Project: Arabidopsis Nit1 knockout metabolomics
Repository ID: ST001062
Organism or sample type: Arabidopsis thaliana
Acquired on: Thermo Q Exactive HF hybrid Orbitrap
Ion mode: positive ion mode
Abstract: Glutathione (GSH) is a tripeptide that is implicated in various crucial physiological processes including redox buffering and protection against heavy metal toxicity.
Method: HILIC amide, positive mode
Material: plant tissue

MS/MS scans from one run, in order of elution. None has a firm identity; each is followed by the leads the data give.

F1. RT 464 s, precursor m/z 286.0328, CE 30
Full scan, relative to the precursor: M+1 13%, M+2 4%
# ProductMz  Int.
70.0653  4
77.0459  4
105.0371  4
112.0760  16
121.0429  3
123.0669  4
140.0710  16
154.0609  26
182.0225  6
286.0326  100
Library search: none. No formula scored well. Small ions: 154.0609 C6H8N3O2+, 123.0669 C5H7N4+, 70.0653 C4H8N+.

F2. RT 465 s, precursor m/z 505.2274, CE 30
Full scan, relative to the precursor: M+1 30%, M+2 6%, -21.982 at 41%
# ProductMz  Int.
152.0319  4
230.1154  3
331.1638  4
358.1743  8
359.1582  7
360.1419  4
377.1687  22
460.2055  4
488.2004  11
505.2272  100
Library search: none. Candidate ion formulas, none certain: C22H34N4NaO8+ (100% of fragment height). Top candidate: [M+Na]+ of C22H34N4O8. Assuming C22H34N4NaO8+: fragment formulas: 488.2004 C22H31N3NaO8+, 460.2055 C21H31N3NaO7+, 377.1687 C17H26N2NaO6+, 360.1419 C17H23NNaO6+, 359.1582 C17H24N2NaO5+, 358.1743 C17H25N3NaO4+, 331.1638 C16H24N2NaO4+, 230.1154 C12H17NNaO2+, 152.0319 C5H7NNaO3+. Mass differences fit NH3 to 488.2004, CH3NO to 460.2055.

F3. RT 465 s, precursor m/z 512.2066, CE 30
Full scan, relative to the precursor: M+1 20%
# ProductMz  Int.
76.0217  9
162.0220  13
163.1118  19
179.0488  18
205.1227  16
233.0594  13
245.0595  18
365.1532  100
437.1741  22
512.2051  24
Ion C23H34N3O8S+, likely [M+H]+ of C23H33N3O8S; structure open. Likely class: Carboxylic acids and derivatives. Confidence 0.78.
Peaks: 76.0217: C2H6NS+ | 162.0220: C5H8NO3S+ | 163.1118: C11H15O+ | 205.1227: C13H17O2+ | 365.1532: C18H25N2O4S+ | 437.1741: C21H29N2O6S+ (loss of C2H5NO2) | 512.2051: C23H34N3O8S+ (precursor)
Candidates for C23H33N3O8S [M+H]+, with the chance of each: CCCC(SCC(NC(=O)CCC(N)C(=O)O)C(=O)NCC(=O)O)C1(C)OC(=O)C2=C1CCC=C2 (0.15) | CC(C)(C)c1ccc(C(CC(=O)O)SCC(NC(=O)CCC(N)C(=O)O)C(=O)NCC(=O)O)cc1 (in silico) (0.05) | other (0.80)

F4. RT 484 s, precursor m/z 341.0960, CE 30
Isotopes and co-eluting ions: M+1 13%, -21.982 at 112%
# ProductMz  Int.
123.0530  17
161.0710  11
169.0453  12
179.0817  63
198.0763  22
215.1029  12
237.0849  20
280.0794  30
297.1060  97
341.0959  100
Ion C12H18N2NaO8+, likely [M+Na]+ of C12H18N2O8; structure open. Likely class: Carboxylic acids and derivatives. Another ion of the same compound would help confirm this. Confidence 0.89.
Peaks: 123.0530: C4H8N2NaO+ | 161.0710: C9H9N2O+ | 169.0453: C3H9N2O6+ | 179.0817: C9H11N2O2+ | 198.0763: C9H12NO4+ | 215.1029: C9H15N2O4+ | 237.0849: C9H14N2NaO4+ | 280.0794: C11H15NNaO6+ (loss of CH3NO2) | 297.1060: C11H18N2NaO6+ (loss of CO2) | 341.0959: C12H18N2NaO8+ (precursor)

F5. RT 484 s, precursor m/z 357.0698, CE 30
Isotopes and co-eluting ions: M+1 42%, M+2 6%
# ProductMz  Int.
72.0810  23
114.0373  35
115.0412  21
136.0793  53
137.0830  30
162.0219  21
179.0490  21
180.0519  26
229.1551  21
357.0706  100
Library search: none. No formula scored well. Small ions: 72.0810 C4H10N+.

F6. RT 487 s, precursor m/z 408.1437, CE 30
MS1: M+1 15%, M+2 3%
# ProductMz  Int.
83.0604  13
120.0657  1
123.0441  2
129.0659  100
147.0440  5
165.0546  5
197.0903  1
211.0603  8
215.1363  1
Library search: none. Candidate ion formulas, none certain: C15H26N3O8S+ (92% of fragment height). Top candidate: [M+H]+ of C15H25N3O8S. Assuming C15H26N3O8S+: fragment formulas: 211.0603 C10H11O5+, 165.0546 C9H9O3+, 147.0440 C9H7O2+, 129.0659 C5H9N2O2+, 83.0604 C4H7N2+.

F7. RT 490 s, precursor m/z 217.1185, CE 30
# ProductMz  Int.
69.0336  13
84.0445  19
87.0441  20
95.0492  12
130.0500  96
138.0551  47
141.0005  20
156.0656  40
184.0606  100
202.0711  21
Ion C9H17N2O4+, likely [M+H]+ of C9H16N2O4; structure open. Confidence 0.85. The spectrum may be mixed.
Peaks: 69.0336: C4H5O+ | 84.0445: C4H6NO+ | 87.0441: C4H7O2+ | 95.0492: C6H7O+ | 130.0500: C5H8NO3+ (loss of C4H9NO) | 138.0551: C7H8NO2+ (loss of C2H9NO2) | 156.0656: C7H10NO3+ (loss of C2H7NO)

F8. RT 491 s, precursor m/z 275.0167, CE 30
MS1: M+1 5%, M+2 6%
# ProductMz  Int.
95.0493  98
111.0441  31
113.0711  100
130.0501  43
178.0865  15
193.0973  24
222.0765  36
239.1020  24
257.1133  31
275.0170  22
Composition C8H12KO8+; not identified further. Another ion of the same compound would help confirm this. Much of the strong signal is not assigned to this ion.

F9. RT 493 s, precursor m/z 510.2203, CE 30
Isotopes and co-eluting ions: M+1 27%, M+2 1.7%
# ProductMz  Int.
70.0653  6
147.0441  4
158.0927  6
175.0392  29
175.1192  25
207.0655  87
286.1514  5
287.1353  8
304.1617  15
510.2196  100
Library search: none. Candidate ion formulas, none certain: C22H32N5O9+ (97% of fragment height). Small ions: 158.0927 C6H12N3O2+, 70.0653 C4H8N+.

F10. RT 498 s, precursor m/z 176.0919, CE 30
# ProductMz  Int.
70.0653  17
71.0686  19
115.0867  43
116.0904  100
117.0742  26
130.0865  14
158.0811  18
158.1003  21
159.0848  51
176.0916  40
Ion C7H14NO4+, likely [M+H]+ of C7H13NO4; structure open. The spectrum may be mixed.

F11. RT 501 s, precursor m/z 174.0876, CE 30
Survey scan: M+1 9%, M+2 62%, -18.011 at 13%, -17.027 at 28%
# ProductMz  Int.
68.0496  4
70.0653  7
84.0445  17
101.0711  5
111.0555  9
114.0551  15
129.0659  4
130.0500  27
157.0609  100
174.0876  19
Ion C6H12N3O3+, likely [M+H]+ of C6H11N3O3; structure open. Likely class: Carboxylic acids and derivatives. Confidence 0.71.
Peaks: 68.0496: C4H6N+ | 70.0653: C4H8N+ | 84.0445: C4H6NO+ (loss of C2H6N2O2) | 101.0711: C4H9N2O+ (loss of C2H3NO2) | 111.0555: C5H7N2O+ (loss of CH5NO2) | 114.0551: C5H8NO2+ (loss of CH4N2O) | 130.0500: C5H8NO3+ (loss of CH4N2) | 157.0609: C6H9N2O3+ (loss of NH3) | 174.0876: C6H12N3O3+ (precursor)

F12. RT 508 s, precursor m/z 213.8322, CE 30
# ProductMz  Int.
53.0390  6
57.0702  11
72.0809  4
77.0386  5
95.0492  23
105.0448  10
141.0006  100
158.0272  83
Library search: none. No formula scored well. The spectrum may be mixed.

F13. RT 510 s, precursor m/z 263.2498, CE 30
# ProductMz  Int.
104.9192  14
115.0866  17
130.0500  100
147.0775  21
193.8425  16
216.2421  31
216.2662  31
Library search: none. No formula scored well.

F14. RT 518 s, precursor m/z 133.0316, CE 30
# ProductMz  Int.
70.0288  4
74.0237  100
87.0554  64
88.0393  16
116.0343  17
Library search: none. No formula scored well. Small ions: 87.0554 C3H7N2O+. The spectrum may be mixed.

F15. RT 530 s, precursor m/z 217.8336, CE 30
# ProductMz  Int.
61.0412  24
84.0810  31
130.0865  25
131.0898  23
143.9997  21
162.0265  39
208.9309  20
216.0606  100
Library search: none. No formula scored well.
